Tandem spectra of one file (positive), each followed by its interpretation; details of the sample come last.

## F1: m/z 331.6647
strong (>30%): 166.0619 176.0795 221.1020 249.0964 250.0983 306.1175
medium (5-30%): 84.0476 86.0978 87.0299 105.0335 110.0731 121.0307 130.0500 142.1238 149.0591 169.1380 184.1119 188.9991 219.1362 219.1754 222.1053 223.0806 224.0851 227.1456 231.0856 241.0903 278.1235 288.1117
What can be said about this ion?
Fragments with one fitting formula: 86.0978 C5H12N+. Commonly read as 86.0978 (leucine or isoleucine immonium), though other structures fit. Elutes at 3.3 min.

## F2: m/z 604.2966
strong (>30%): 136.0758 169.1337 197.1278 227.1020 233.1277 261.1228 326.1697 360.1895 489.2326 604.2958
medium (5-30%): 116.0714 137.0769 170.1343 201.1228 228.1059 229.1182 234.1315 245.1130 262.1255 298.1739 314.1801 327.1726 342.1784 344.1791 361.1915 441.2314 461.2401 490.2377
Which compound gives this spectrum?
Likely beta-casochemotide-1, CC(C)C(NC(=O)C1CCCN1C(=O)C(N)Cc1ccc(O)cc1)C(=O)NC(CCC(=O)O)C(=O)N1CCCC1C(=O)O or a close isomer (C29H41N5O9, [M+H]+). Likely class: Polypeptides. Elutes at 3.8 min.
Structure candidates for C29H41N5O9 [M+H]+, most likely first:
- beta-casochemotide-1, CC(C)C(NC(=O)C1CCCN1C(=O)C(N)Cc1ccc(O)cc1)C(=O)NC(CCC(=O)O)C(=O)N1CCCC1C(=O)O (0.74)
- none of these (0.26)
Assigned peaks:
- 116.0714: C5H10NO2+
- 136.0758: C8H10NO+
- 169.1337: C9H17N2O+
- 229.1182: C10H17N2O4+
- 245.1130: C10H17N2O5+
- 489.2326: C24H33N4O7+
- 604.2958: C29H42N5O9+ precursor

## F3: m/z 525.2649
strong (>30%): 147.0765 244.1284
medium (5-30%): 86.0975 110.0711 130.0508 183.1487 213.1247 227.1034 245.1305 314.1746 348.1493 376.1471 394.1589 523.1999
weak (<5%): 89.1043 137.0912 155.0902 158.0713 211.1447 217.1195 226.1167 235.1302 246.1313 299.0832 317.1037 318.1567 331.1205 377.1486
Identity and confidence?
Likely formula C23H36N6O8 ([M+H]+, ion C23H37N6O8+). Likely class: Polypeptides. Elutes at 3.5 min.
Structure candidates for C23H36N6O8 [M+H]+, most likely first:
- CC(C)CC(NC(=O)CNC(=O)C1CCC(=O)N1)C(=O)N1CCCC1C(=O)NC(CCC(N)=O)C(=O)O (in silico) (0.06)
- CCC(C)C(NC(=O)CNC(=O)C1CCC(=O)N1)C(=O)N1CCCC1C(=O)NC(CCC(N)=O)C(=O)O (in silico) (0.04)
- none of these (0.90)
Assigned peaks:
- 86.0975: C5H12N+
- 110.0711: C5H8N3+
- 130.0508: C5H8NO3+
- 147.0765: C5H11N2O3+
- 183.1487: C10H19N2O+
- 213.1247: C10H17N2O3+
- 376.1471: C13H22N5O8+
- 394.1589: C18H24N3O7+

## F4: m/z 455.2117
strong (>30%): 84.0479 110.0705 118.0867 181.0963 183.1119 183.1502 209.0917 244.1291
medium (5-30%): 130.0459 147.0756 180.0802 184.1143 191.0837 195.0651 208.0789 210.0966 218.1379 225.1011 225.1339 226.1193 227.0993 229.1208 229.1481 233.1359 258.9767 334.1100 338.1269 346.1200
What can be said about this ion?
Fragments with one fitting formula: 147.0756 C5H11N2O3+, 118.0867 C5H12NO2+. Formula candidates: C24H31N4O3S+ 0.10. Elutes at 3.4 min.

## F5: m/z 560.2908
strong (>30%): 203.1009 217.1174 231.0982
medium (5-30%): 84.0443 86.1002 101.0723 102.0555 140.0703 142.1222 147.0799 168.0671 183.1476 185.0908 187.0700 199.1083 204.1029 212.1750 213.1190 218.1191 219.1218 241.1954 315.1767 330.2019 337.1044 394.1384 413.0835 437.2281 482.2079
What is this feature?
Likely formula C24H41N5O10 ([M+H]+, ion C24H42N5O10+). Likely class: Polypeptides. A better scan would help confirm this. Elutes at 3.4 min.
Structure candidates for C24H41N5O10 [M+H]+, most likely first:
- CCC(C)C(NC(=O)C(CCC(=O)O)NC(=O)C(N)C(C)O)C(=O)N1CCCC1C(=O)NC(C(=O)O)C(C)O (in silico) (0.11)
- CC(C)CC(NC(=O)C(CCC(=O)O)NC(=O)C(N)C(C)O)C(=O)N1CCCC1C(=O)NC(C(=O)O)C(C)O (in silico) (0.07)
- none of these (0.82)
Assigned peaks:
- 84.0443: C4H6NO+
- 101.0723: C4H9N2O+
- 102.0555: C4H8NO2+
- 140.0703: C7H10NO2+
- 142.1222: C8H16NO+
- 147.0799: C10H11O+
- 168.0671: C8H10NO3+
- 199.1083: C9H15N2O3+
- 212.1750: C11H22N3O+
- 213.1190: C5H17N4O5+
- 231.0982: C9H15N2O5+
- 241.1954: C18H25+
- 315.1767: C11H27N2O8+

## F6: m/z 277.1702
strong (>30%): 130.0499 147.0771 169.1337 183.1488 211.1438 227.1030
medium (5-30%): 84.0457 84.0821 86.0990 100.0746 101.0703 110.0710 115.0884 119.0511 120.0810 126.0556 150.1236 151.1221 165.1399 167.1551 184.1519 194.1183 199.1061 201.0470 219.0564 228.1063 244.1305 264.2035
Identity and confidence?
Fragments with one fitting formula: 165.1399 C10H17N2+, 115.0884 C5H11N2O+, 101.0703 C4H9N2O+, 84.0821 C5H10N+, 84.0457 C4H6NO+. Commonly read as 84.0457 (glutamate or glutamine fragment), though other structures fit. Elutes at 3.9 min.

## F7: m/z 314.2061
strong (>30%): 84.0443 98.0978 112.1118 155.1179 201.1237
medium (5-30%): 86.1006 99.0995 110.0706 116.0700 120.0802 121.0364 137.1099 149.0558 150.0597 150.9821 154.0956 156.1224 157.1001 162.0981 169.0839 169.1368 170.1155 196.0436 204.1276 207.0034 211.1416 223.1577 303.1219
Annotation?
Composition C15H28N3O4+; not identified further. Likely class: Carboxylic acids and derivatives. A better scan would help confirm this. Elutes at 3.4 min.
Assigned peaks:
- 84.0443: C4H6NO+
- 98.0978: C6H12N+
- 110.0706: C5H8N3+
- 112.1118: C7H14N+
- 116.0700: C5H10NO2+
- 120.0802: C8H10N+
- 149.0558: C4H9N2O4+
- 155.1179: C8H15N2O+
- 157.1001: C12H13+
- 201.1237: C9H17N2O3+

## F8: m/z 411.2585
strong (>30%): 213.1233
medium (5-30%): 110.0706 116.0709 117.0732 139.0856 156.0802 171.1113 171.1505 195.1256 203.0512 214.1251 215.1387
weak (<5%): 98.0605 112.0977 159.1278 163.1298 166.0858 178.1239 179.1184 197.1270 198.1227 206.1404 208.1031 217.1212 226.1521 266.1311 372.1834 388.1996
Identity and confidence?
Likely formula C20H34N4O5 ([M+H]+, ion C20H35N4O5+). A better scan would help confirm this. Elutes at 3.5 min.
Structure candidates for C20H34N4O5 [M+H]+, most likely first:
- CC(C)C(N)C(=O)NC(C(=O)N1CCCC1C(=O)N1CCCC1C(=O)O)C(C)C (0.35)
- none of these (0.65)
Assigned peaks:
- 110.0706: C5H8N3+
- 116.0709: C5H10NO2+
- 139.0856: C7H11N2O+
- 156.0802: C11H10N+
- 171.1505: C9H19N2O+
- 198.1227: C9H16N3O2+
- 213.1233: C10H17N2O3+
- 215.1387: C10H19N2O3+

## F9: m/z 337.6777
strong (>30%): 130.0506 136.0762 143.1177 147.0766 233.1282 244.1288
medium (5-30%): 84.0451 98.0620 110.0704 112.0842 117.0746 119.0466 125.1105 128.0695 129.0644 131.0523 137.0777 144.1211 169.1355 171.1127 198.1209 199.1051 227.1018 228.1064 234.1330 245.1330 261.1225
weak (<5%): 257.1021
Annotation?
Fragments with one fitting formula: 98.0620 C5H8NO+, 84.0451 C4H6NO+. Elutes at 3.7 min.

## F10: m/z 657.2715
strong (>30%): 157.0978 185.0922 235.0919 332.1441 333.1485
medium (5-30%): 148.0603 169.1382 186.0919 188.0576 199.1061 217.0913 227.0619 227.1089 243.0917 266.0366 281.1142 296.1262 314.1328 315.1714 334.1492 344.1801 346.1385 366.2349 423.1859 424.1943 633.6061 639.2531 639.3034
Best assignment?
Likely formula C27H40N6O13 ([M+H]+, ion C27H41N6O13+). A better scan would help confirm this. Elutes at 3.4 min.
Structure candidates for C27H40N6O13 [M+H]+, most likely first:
- CC(C)C(NC(=O)C(CC(=O)O)NC(=O)C1CCC(=O)N1)C(=O)N1CCCC1C(=O)NC(CO)C(=O)NC(CCC(=O)O)C(=O)O (in silico) (0.18)
- none of these (0.82)
Assigned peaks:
- 148.0603: C5H10NO4+
- 157.0978: C7H13N2O2+
- 185.0922: C8H13N2O3+
- 186.0919: C12H12NO+
- 199.1061: C4H15N4O5+
- 315.1714: C18H23N2O3+
- 366.2349: C14H32N5O6+

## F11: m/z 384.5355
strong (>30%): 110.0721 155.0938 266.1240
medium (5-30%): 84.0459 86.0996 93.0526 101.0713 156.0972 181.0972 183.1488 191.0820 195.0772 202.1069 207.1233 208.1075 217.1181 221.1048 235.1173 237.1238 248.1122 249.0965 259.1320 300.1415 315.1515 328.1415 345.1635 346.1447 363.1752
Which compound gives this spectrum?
Fragments with one fitting formula: 101.0713 C4H9N2O+, 84.0459 C4H6NO+. Elutes at 3.4 min.

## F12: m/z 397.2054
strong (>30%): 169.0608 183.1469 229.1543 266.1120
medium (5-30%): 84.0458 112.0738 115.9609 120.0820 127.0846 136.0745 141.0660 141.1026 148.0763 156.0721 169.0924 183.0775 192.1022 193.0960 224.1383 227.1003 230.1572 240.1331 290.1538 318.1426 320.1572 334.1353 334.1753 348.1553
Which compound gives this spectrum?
Likely formula C18H28N4O6 ([M+H]+, ion C18H29N4O6+). A better scan would help confirm this. Elutes at 3.7 min.
Structure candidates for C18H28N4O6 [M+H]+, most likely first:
- CCC(C)C(NC(=O)C1CCCN1C(=O)CNC(=O)C1CCC(=O)N1)C(=O)O (in silico) (0.09)
- CC(C)CC(NC(=O)C1CCCN1C(=O)CNC(=O)C1CCC(=O)N1)C(=O)O (in silico) (0.04)
- none of these (0.87)
Assigned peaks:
- 84.0458: C4H6NO+
- 120.0820: C8H10N+
- 141.0660: C6H9N2O2+
- 141.1026: C7H13N2O+
- 148.0763: C9H10NO+
- 169.0608: C7H9N2O3+
- 183.0775: C8H11N2O3+
- 192.1022: C11H14NO2+
- 224.1383: C11H18N3O2+
- 227.1003: C5H15N4O6+
- 229.1543: C11H21N2O3+
- 240.1331: C11H18N3O3+
- 266.1120: C12H16N3O4+
- 290.1538: C15H20N3O3+
- 318.1426: C16H20N3O4+
- 334.1753: C17H24N3O4+
- 348.1553: C17H22N3O5+

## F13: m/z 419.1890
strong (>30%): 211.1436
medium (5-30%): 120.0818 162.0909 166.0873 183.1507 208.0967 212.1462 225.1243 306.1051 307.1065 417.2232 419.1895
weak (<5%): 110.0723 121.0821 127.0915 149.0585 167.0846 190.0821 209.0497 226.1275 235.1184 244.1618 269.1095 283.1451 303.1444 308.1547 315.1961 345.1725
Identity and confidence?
Likely formula C18H28N4O6 ([M+Na]+, ion C18H28N4NaO6+). A better scan would help confirm this. Elutes at 3.9 min.
Structure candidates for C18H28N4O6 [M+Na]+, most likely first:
- CCC(C)C(NC(=O)C1CCCN1C(=O)CNC(=O)C1CCC(=O)N1)C(=O)O (in silico) (0.11)
- CC(C)CC(NC(=O)C1CCCN1C(=O)CNC(=O)C1CCC(=O)N1)C(=O)O (in silico) (0.03)
- none of these (0.86)
Assigned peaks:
- 120.0818: C8H10N+
- 166.0873: C9H12NO2+
- 183.1507: C10H19N2O+
- 244.1618: C9H23N3NaO3+
- 306.1051: C12H17N3NaO5+
- 419.1895: C18H28N4NaO6+ precursor

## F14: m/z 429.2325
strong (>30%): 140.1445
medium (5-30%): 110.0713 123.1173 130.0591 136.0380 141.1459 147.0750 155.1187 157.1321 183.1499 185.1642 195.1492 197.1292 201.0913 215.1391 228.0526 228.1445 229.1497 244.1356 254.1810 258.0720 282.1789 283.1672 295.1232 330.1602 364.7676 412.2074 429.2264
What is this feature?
Losses from the precursor: NH3 to 412.2074. Fragments with one fitting formula: 140.1445 C9H18N+. Elutes at 3.3 min.

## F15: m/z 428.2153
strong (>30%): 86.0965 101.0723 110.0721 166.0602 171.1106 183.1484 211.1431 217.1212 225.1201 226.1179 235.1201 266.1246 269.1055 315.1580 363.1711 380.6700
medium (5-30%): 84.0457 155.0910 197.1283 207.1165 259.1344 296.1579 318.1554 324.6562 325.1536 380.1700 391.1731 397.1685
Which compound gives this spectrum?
Fragments with one fitting formula: 101.0723 C4H9N2O+, 86.0965 C5H12N+, 84.0457 C4H6NO+. Commonly read as 86.0965 (leucine or isoleucine immonium), 84.0457 (glutamate or glutamine fragment), though other structures fit. Elutes at 3.6 min.

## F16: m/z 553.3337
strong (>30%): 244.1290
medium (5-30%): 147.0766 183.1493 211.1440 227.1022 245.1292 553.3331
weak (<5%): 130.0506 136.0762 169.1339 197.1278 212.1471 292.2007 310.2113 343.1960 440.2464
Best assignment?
[M+H]+ of C26H44N6O7; a weak lead is CC(C)CC(N)C(=O)N1CCCC1C(=O)NC(C(=O)N1CCCC1C(=O)NC(CCC(N)=O)C(=O)O)C(C)C or something close to it. Elutes at 3.9 min.
Structure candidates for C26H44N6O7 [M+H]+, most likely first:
- CC(C)CC(N)C(=O)N1CCCC1C(=O)NC(C(=O)N1CCCC1C(=O)NC(CCC(N)=O)C(=O)O)C(C)C (0.54)
- CCC(C)C(N)C(=O)N1CCCC1C(=O)NC(C(=O)N1CCCC1C(=O)NC(CCC(N)=O)C(=O)O)C(C)C (in silico) (0.07)
- none of these (0.39)
Assigned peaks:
- 130.0506: C5H8NO3+
- 147.0766: C5H11N2O3+
- 183.1493: C10H19N2O+
- 211.1440: C11H19N2O2+
- 244.1290: C10H18N3O4+
- 245.1292: C14H17N2O2+
- 553.3331: C26H45N6O7+ precursor

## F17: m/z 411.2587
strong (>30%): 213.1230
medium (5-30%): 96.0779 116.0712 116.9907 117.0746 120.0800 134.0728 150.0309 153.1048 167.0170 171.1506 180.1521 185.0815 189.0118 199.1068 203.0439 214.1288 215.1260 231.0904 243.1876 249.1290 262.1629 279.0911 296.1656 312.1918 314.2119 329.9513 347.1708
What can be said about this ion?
Fragments with one fitting formula: 116.0712 C5H10NO2+. Elutes at 3.0 min.

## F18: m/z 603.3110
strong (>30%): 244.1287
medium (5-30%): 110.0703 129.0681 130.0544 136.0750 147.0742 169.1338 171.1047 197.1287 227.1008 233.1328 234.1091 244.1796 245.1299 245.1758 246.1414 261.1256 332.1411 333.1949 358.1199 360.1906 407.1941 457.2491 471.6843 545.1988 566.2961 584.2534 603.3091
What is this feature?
Likely formula C29H42N6O8 ([M+H]+, ion C29H43N6O8+). Elutes at 3.4 min.
Structure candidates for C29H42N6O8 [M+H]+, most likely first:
- CC(C)C(N)C(=O)N1CCCC1C(=O)NC(Cc1ccc(O)cc1)C(=O)N1CCCC1C(=O)NC(CCC(N)=O)C(=O)O (0.38)
- CC(C)C(NC(=O)C1CCCN1)C(=O)NC(Cc1ccc(O)cc1)C(=O)NC(CCC(N)=O)C(=O)N1CCCC1C(=O)O (in silico) (0.04)
- none of these (0.58)
Assigned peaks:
- 110.0703: C5H8N3+
- 129.0681: C5H9N2O2+
- 169.1338: C9H17N2O+
- 197.1287: C10H17N2O2+
- 233.1328: C18H17+
- 234.1091: C8H16N3O5+
- 358.1199: C16H16N5O5+
- 457.2491: C24H33N4O5+
- 603.3091: C29H43N6O8+ precursor

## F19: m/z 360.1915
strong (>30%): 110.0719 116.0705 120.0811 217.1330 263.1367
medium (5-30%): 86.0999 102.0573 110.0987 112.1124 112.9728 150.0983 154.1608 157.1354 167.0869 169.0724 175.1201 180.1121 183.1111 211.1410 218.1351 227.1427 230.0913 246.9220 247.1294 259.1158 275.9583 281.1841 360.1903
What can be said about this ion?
Ion formula probably C16H30N3O4S+. A better scan would help confirm this. Elutes at 3.7 min.
Structure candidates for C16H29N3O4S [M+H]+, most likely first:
- Met-Pro-Ile, CCC(C)C(NC(=O)C1CCCN1C(=O)C(N)CCSC)C(=O)O (0.12)
- Met-Pro-Leu, CSCCC(N)C(=O)N1CCCC1C(=O)NC(CC(C)C)C(=O)O (0.09)
- none of these (0.79)
Assigned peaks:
- 110.0719: C5H8N3+
- 112.1124: C7H14N+
- 116.0705: C5H10NO2+
- 120.0811: C8H10N+
- 154.1608: C10H20N+
- 157.1354: C8H17N2O+
- 180.1121: C9H14N3O+
- 217.1330: C13H17N2O+
- 247.1294: C14H19N2S+
- 281.1841: C15H25N2O3+

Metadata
Species: Staphylococcus aureus
Instrument: maxis
Preparation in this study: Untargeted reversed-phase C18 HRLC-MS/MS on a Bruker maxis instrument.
Sample: medium: RPMI
Study: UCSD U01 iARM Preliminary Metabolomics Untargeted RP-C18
